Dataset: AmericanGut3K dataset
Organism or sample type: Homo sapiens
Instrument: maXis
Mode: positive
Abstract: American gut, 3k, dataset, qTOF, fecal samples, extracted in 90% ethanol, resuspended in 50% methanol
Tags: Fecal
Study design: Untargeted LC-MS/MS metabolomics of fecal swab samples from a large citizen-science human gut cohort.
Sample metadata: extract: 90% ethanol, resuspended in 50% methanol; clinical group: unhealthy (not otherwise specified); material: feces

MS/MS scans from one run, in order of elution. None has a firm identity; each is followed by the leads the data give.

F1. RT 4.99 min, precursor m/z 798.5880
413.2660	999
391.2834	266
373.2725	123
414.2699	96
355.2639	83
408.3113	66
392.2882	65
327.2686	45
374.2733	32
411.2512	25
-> Best ion formula, uncertain: C48H80NO8+. This ion alone may not settle the call.
Fragment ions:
413.2660 = C26H37O4+
408.3113 = C24H42NO4+
391.2834 = C24H39O4+
373.2725 = C24H37O3+
355.2639 = C24H35O2+
327.2686 = C23H35O+

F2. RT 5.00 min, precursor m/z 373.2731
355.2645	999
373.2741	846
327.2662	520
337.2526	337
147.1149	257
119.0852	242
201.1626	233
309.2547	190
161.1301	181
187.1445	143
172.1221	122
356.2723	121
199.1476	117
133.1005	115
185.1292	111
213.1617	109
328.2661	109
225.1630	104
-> Composition C24H37O3+; not identified further. Class: Steroids and steroid derivatives.
Fragment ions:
373.2741 = precursor
337.2526 = C24H33O+
327.2662 = C23H35O+
309.2547 = C23H33+
225.1630 = C17H21+
213.1617 = C16H21+
201.1626 = C15H21+
199.1476 = C15H19+
161.1301 = C12H17+
147.1149 = C11H15+
133.1005 = C10H13+
119.0852 = C9H11+

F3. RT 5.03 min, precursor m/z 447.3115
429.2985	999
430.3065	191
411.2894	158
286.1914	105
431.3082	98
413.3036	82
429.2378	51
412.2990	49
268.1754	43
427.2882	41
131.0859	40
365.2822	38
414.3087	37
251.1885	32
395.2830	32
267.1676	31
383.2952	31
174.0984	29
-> Best ion formula, uncertain: C27H43O5+. A better scan would help confirm this.
Fragment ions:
429.2985 = C27H41O4+
411.2894 = C27H39O3+
131.0859 = C10H11+
Chance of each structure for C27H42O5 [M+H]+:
12% CC(CCC(=O)O)C1CCC2(C)C3C(=O)CC4C(C)(C)C(O)CCC4(C)C3C(=O)CC12C
3% CC1CCC2(OC1)OC1CC3C4CCC5CC(O)CCC5(C)C4C(=O)C(O)C3(C)C1C2C
85% something else

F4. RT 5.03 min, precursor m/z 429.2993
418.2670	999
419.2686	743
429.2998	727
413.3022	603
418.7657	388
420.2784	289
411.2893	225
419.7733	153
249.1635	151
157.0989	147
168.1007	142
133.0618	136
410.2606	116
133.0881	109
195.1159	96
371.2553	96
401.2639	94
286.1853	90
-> Best ion formula, uncertain: C27H41O4+. A better scan would help confirm this. Some main peaks are unassigned, so the spectrum may be mixed.

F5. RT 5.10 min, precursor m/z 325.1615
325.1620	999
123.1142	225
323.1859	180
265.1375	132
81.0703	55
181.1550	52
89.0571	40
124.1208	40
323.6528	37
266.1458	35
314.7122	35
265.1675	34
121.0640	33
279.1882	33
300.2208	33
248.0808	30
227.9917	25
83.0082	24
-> Best ion formula, uncertain: C15H26NaO6+.

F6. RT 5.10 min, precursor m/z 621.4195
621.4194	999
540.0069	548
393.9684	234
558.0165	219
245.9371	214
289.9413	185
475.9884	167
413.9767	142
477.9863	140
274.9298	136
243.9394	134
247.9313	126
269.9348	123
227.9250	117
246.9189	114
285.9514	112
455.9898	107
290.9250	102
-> Best ion formula, uncertain: C30H62NaO11+. This ion alone may not settle the call. Some main peaks are unassigned, so the spectrum may be mixed.

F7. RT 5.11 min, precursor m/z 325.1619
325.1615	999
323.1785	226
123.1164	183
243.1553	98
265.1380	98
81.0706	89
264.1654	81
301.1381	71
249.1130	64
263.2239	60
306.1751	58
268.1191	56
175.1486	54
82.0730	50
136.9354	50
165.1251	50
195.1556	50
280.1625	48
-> Best ion formula, uncertain: C15H26NaO6+. A better scan would help confirm this.

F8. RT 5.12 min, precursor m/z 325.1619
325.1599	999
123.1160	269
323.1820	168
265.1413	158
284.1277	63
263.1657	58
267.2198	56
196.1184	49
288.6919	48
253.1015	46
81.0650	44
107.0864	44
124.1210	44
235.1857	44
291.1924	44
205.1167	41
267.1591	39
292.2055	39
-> Best ion formula, uncertain: C15H26NaO6+. A better scan would help confirm this.

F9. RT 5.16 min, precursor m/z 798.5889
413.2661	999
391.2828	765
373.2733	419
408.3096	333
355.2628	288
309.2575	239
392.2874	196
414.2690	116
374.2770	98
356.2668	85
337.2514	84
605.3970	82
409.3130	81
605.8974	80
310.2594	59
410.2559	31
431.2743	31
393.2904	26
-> Best ion formula, uncertain: C48H80NO8+. This ion alone may not settle the call.
Fragment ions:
605.3970 = C35H57O8+
413.2661 = C26H37O4+
408.3096 = C24H42NO4+
391.2828 = C24H39O4+
373.2733 = C24H37O3+
355.2628 = C24H35O2+
337.2514 = C24H33O+
309.2575 = C23H33+

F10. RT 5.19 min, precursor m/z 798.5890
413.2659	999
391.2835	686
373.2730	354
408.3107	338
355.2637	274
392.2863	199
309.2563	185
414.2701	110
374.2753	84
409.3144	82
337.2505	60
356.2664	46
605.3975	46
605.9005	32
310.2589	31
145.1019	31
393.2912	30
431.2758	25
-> Best ion formula, uncertain: C48H80NO8+. This ion alone may not settle the call.
Fragment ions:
605.3975 = C35H57O8+
413.2659 = C26H37O4+
408.3107 = C24H42NO4+
391.2835 = C24H39O4+
373.2730 = C24H37O3+
355.2637 = C24H35O2+
337.2505 = C24H33O+
309.2563 = C23H33+

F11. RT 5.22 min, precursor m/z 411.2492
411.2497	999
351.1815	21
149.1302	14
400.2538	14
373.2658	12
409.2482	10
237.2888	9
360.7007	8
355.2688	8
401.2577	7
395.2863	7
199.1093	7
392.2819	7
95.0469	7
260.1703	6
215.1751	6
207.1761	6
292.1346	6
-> Best ion formula, uncertain: C24H36NaO4+. A better scan would help confirm this.

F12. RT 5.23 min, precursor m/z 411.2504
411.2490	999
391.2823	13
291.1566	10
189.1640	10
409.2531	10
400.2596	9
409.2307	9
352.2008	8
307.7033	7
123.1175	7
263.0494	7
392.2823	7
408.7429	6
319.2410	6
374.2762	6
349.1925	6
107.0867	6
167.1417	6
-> Best ion formula, uncertain: C24H36NaO4+. A better scan would help confirm this.

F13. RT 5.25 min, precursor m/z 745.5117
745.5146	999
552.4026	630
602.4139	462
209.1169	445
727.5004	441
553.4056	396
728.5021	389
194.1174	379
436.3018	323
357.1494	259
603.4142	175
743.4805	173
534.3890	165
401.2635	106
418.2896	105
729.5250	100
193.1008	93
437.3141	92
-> Precursor loses H2O to 727.5004. Candidate ion formulas, none certain: C46H69N2O6+ (89% of fragment height). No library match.

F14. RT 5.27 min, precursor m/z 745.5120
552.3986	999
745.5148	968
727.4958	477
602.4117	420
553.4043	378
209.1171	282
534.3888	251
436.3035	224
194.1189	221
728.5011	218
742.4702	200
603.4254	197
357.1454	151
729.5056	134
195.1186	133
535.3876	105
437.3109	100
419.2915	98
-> Precursor loses H2O to 727.4958. No formula scored well. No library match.

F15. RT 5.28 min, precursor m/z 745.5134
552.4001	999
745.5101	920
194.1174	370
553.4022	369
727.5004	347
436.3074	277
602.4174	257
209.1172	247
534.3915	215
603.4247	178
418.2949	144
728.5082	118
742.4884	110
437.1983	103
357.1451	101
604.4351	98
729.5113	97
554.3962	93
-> Precursor loses H2O to 727.5004. Candidate ion formulas, none certain: C46H69N2O6+ (89% of fragment height). The first would be C46H68N2O6 as [M+H]+. If C46H69N2O6+: fragment formulas: 727.5004 C46H67N2O5+, 604.4351 C39H58NO4+, 602.4174 C39H56NO4+, 554.3962 C38H52NO2+, 552.4001 C35H54NO4+, 534.3915 C35H52NO3+, 418.2949 C25H40NO4+, 209.1172 C12H17O3+, 194.1174 C11H16NO2+. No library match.

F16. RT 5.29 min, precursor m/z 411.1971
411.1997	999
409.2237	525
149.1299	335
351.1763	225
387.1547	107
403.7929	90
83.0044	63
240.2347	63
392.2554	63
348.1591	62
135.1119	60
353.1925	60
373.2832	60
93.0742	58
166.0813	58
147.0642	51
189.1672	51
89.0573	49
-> Best ion formula, uncertain: C19H32NaO8+. A better scan would help confirm this.

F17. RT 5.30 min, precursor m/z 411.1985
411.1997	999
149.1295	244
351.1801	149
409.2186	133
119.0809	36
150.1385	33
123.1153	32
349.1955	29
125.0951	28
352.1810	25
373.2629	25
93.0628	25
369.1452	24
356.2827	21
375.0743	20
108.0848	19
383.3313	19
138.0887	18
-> Ion C19H32NaO8+, likely [M+Na]+ of C19H32O8; structure open. A better scan would help confirm this.
Fragment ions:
411.1997 = precursor
351.1801 = C19H27O6+
349.1955 = C18H30NaO5+
125.0951 = C8H13O+
123.1153 = C9H15+

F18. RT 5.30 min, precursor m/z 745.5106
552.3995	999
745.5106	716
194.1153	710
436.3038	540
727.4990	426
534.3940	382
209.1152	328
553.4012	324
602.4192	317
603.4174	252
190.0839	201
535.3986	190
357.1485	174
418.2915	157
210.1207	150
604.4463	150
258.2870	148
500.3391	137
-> Precursor loses H2O to 727.4990. Candidate ion formulas, none certain: C41H69N4O8+ (93% of fragment height). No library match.

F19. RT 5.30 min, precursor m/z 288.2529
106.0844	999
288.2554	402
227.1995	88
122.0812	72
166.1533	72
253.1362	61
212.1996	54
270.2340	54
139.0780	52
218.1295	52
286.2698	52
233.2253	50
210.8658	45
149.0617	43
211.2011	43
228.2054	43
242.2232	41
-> Tentatively Lauryl diethanolamide, CCCCCCCCCCCC(=O)N(CCO)CCO or a related isomer (C16H33NO3, [M+H]+).
Fragment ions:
227.1995 = C14H27O2+
212.1996 = C13H26NO+
122.0812 = C4H12NO3+
106.0844 = C4H12NO2+
Chance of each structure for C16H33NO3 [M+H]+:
33% Lauryl diethanolamide, CCCCCCCCCCCC(=O)N(CCO)CCO
67% something else

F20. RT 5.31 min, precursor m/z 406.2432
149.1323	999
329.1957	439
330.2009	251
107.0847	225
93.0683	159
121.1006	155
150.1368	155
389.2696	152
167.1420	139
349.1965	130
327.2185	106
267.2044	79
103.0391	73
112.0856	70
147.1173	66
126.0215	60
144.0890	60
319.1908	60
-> Best ion formula, uncertain: C19H36NO8+.
Fragment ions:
329.1957 = C17H29O6+
167.1420 = C11H19O+
149.1323 = C11H17+
147.1173 = C11H15+
121.1006 = C9H13+
107.0847 = C8H11+
103.0391 = C4H7O3+
93.0683 = C7H9+

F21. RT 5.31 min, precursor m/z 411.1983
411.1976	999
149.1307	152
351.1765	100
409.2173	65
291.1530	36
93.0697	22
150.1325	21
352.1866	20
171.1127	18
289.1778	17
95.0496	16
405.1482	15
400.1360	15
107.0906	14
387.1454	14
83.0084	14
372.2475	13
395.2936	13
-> Best ion formula, uncertain: C19H32NaO8+. A better scan would help confirm this.
Fragment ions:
411.1976 = precursor
351.1765 = C17H28NaO6+
291.1530 = C15H24NaO4+
149.1307 = C11H17+
95.0496 = C6H7O+
93.0697 = C7H9+

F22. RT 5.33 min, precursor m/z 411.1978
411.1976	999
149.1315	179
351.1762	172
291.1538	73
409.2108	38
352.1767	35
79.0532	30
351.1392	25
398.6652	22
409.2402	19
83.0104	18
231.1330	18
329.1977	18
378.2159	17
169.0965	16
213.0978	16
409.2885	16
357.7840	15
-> Best ion formula, uncertain: C19H32NaO8+.
Fragment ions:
411.1976 = precursor
351.1762 = C17H28NaO6+
351.1392 = C16H24NaO7+
291.1538 = C15H24NaO4+
231.1330 = C13H20NaO2+
149.1315 = C11H17+
83.0104 = C2H4NaO2+
79.0532 = C6H7+

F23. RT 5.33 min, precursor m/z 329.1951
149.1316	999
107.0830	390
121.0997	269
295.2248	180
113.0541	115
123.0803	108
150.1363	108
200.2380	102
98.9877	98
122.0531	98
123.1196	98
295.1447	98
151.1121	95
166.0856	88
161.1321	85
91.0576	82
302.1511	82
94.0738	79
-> Best ion formula, uncertain: C17H29O6+.
Fragment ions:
161.1321 = C12H17+
151.1121 = C10H15O+
149.1316 = C11H17+
123.0803 = C8H11O+
121.0997 = C9H13+

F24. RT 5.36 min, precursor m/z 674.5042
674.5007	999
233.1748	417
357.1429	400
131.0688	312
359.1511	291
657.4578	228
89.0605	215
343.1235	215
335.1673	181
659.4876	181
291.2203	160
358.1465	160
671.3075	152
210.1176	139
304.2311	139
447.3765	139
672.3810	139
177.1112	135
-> Best ion formula, uncertain: C33H72NO12+. A better scan would help confirm this.

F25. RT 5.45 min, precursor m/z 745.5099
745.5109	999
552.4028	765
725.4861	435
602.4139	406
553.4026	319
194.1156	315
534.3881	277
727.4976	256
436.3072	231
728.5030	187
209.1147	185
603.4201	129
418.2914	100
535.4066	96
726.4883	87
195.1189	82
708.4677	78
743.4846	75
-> Precursor loses H2O to 727.4976. Candidate ion formulas, none certain: C46H69N2O6+ (90% of fragment height); C41H69N4O8+ (97% of fragment height). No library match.
